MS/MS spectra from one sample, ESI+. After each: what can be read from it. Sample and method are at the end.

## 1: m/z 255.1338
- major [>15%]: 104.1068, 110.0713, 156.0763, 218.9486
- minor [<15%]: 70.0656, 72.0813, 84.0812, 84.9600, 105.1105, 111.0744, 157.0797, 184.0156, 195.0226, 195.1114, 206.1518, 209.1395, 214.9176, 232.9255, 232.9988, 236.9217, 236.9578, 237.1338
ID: By mass alone: 110.0713 C5H8N3+, 104.1068 C5H14NO+, 84.0812 C5H10N+. Often a marker: 110.0713 (histidine immonium), 104.1068 (choline); isomers are possible. Retention time: 73 s.

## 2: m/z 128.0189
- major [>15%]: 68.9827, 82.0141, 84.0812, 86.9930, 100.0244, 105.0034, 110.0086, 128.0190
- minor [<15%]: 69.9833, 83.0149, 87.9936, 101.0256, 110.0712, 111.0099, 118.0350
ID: Probably not a sample metabolite as such: magnesium adduct ion, MgC3H6NO3+. Retention time: 75 s.

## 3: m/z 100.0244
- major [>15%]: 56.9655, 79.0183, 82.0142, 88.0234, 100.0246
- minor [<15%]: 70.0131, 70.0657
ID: Precursor loses H2O to 82.0142, CH2O to 70.0131. Retention time: 75 s.

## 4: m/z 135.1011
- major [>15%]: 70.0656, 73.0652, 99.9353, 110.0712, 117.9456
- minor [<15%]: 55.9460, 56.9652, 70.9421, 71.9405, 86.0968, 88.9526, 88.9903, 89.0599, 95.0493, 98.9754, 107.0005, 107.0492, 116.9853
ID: By mass alone: 86.0968 C5H12N+, 73.0652 C4H9O+, 70.0656 C4H8N+. Often a marker: 70.0656 (proline immonium); isomers are possible. Retention time: 76 s.

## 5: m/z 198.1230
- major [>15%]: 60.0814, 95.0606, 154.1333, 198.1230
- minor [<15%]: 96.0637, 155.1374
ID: Precursor loses CO2 to 154.1333. [M+H]+ of C9H15N3O2, probably Hercynine, C[N+](C)(C)C(Cc1cnc[nH]1)C(=O)[O-]. Retention time: 78 s.
Structure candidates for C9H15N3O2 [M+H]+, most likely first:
Hercynine, C[N+](C)(C)C(Cc1cnc[nH]1)C(=O)[O-] (70%)
not listed (30%)

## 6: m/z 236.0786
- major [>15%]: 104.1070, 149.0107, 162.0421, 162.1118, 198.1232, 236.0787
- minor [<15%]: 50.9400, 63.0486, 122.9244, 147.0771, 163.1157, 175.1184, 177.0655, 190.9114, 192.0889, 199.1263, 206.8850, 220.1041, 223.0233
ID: Precursor loses CO2 to 192.0889. Tentatively Hercynine, C[N+](C)(C)C(Cc1cnc[nH]1)C(=O)[O-] (C9H15N3O2, [M+K]+). Likely class: Carboxylic acids and derivatives. Another ion of the same compound would help confirm this. Retention time: 81 s.

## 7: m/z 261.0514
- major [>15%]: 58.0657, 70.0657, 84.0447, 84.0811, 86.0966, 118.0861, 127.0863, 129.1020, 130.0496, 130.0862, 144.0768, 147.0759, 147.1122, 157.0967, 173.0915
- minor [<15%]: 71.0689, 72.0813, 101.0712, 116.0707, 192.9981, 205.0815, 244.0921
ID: By mass alone: 144.0768 C5H10N3O2+, 58.0657 C3H8N+. Retention time: 84 s.

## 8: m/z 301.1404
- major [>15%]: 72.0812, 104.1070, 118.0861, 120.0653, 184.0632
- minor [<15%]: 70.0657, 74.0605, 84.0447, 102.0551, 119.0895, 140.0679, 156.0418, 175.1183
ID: Ion formula probably C16H22NaO4+. A better scan would help confirm this. Some main peaks are unassigned, so the spectrum may be mixed. Retention time: 89 s.

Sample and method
Listed for the study as a whole: Bacteria, Fungi
Mass spectrometer: Q Exactive Plus
Sample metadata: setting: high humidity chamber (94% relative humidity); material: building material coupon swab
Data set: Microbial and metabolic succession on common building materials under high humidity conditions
